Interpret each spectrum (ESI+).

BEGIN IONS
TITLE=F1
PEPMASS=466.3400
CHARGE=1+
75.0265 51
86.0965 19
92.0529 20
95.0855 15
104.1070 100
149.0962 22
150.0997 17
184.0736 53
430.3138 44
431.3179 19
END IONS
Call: Fragments with one fitting formula: 104.1070 C5H14NO+, 95.0855 C7H11+, 86.0965 C5H12N+. No confident formula. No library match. Observed at 5.1 min.

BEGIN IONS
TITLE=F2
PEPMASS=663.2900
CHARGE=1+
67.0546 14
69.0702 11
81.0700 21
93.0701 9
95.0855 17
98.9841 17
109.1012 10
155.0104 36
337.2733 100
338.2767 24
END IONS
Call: Fragments with one fitting formula: 109.1012 C8H13+, 95.0855 C7H11+, 93.0701 C7H9+, 81.0700 C6H9+, 69.0702 C5H9+, 67.0546 C5H7+. No confident formula. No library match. Observed at 5.1 min.

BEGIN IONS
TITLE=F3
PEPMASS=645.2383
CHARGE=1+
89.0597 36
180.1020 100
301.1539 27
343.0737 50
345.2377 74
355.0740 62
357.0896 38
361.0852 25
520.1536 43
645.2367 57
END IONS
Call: Fragments with one fitting formula: 89.0597 C4H9O2+. No confident formula. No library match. Observed at 5.4 min.

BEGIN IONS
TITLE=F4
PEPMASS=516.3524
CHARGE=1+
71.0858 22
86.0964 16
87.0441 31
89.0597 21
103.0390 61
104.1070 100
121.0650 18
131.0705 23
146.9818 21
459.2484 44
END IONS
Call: Best ion formula, uncertain: C27H50NO8+. Estimated probability 0.78. Observed at 5.4 min.
Assigned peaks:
  m/z 71.0858 C5H11+
  m/z 87.0441 C4H7O2+
  m/z 103.0390 C4H7O3+
  m/z 121.0650 C8H9O+
  m/z 131.0705 C6H11O3+

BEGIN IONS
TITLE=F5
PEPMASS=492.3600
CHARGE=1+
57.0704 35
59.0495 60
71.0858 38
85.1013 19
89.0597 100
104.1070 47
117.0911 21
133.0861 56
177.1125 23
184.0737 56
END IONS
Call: Fragments with one fitting formula: 104.1070 C5H14NO+, 89.0597 C4H9O2+, 85.1013 C6H13+, 71.0858 C5H11+, 59.0495 C3H7O+, 57.0704 C4H9+. No confident formula. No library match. Observed at 5.5 min.

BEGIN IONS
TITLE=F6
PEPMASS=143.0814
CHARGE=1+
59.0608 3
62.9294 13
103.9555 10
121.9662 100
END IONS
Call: Best ion formula, uncertain: C6H11N2O2+. The call may need more than this one scan. Much of the strong signal is not assigned to this ion. Observed at 5.7 min.

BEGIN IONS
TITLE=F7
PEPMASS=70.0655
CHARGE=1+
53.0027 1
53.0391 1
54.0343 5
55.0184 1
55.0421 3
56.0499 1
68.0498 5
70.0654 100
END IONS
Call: Ion C4H8N+, likely [M+H]+ of C4H7N; structure open. Estimated probability 0.99. Observed at 5.7 min.
Possible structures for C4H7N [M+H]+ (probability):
  1-Pyrroline, C1=NCCC1 15%
  2-methylcyclopropan-1-imine, CC1CC1=N 4%
  other 81%
Assigned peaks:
  m/z 53.0391 C4H5+
  m/z 54.0343 C3H4N+
  m/z 56.0499 C3H6N+
  m/z 70.0654 C4H8N+ (precursor)

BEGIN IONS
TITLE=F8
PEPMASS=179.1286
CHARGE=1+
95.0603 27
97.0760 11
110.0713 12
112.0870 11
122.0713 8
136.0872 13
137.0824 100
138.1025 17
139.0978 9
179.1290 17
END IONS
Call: Ion C9H15N4+, likely [M+H]+ of C9H14N4; structure open. Estimated probability 0.71. Observed at 6.0 min.
Assigned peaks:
  m/z 95.0603 C5H7N2+
  m/z 97.0760 C5H9N2+
  m/z 110.0713 C5H8N3+
  m/z 112.0870 C5H10N3+
  m/z 122.0713 C6H8N3+
  m/z 136.0872 C7H10N3+
  m/z 137.0824 C6H9N4+
  m/z 138.1025 C7H12N3+
  m/z 139.0978 C6H11N4+
  m/z 179.1290 C9H15N4+ (precursor)

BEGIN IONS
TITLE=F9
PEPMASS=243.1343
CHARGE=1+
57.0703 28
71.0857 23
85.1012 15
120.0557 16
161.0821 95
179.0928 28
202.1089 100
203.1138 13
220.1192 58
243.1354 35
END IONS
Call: Best ion formula, uncertain: C12H15N6+. Another ion of the same compound would help confirm this. Estimated probability 0.86. Observed at 6.6 min.
Assigned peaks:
  m/z 57.0703 C4H9+
  m/z 71.0857 C5H11+
  m/z 120.0557 C6H6N3+
  m/z 161.0821 C8H9N4+
  m/z 202.1089 C10H12N5+
  m/z 243.1354 C12H15N6+ (precursor)

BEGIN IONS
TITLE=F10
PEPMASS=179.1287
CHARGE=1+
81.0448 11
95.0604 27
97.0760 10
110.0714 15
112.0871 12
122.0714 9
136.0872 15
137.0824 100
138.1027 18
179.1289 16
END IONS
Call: Ion C9H15N4+, likely [M+H]+ of C9H14N4; structure open. Estimated probability 0.71. Observed at 7.5 min.
Assigned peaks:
  m/z 81.0448 C4H5N2+
  m/z 95.0604 C5H7N2+
  m/z 97.0760 C5H9N2+
  m/z 110.0714 C5H8N3+
  m/z 112.0871 C5H10N3+
  m/z 122.0714 C6H8N3+
  m/z 136.0872 C7H10N3+
  m/z 137.0824 C6H9N4+
  m/z 138.1027 C7H12N3+
  m/z 179.1289 C9H15N4+ (precursor)

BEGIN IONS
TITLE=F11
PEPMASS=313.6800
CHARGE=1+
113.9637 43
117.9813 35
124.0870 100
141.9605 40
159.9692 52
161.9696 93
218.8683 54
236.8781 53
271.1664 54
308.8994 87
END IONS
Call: Reads as inorganic or metal-containing ion. This scan alone may not settle the call. Estimated probability 0.78. Observed at 7.8 min.

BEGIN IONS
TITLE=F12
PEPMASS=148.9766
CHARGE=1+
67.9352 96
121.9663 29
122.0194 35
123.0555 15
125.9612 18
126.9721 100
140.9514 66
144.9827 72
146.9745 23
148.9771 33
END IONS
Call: Reads as inorganic or metal-containing ion. Estimated probability 0.80. Observed at 8.1 min.

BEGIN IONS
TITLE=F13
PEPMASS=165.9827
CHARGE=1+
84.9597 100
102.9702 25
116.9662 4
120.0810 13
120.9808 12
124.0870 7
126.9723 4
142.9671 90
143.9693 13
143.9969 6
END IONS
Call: Reads as inorganic or metal-containing ion. Estimated probability 0.80. Observed at 8.3 min.

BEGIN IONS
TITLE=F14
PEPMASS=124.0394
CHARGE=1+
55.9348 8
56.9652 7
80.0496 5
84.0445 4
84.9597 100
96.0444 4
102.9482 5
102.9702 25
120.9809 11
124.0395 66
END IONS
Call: Best ion formula, uncertain: C6H6NO2+. The call may need more than this one scan. Much of the strong signal is not assigned to this ion. Observed at 8.4 min.

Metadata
Organism: Mus musculus
MS platform: Q Exactive
Study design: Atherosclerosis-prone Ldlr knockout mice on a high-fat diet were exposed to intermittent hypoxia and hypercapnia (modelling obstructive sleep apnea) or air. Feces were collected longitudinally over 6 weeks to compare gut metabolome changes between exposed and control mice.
Method: RPLC positive mode Q Exactive
Genotype: Ldlr knockout
Medium: high-fat diet
Treatment: air (control)
Time: age 14 weeks
Health: healthy
Material: feces
Dataset: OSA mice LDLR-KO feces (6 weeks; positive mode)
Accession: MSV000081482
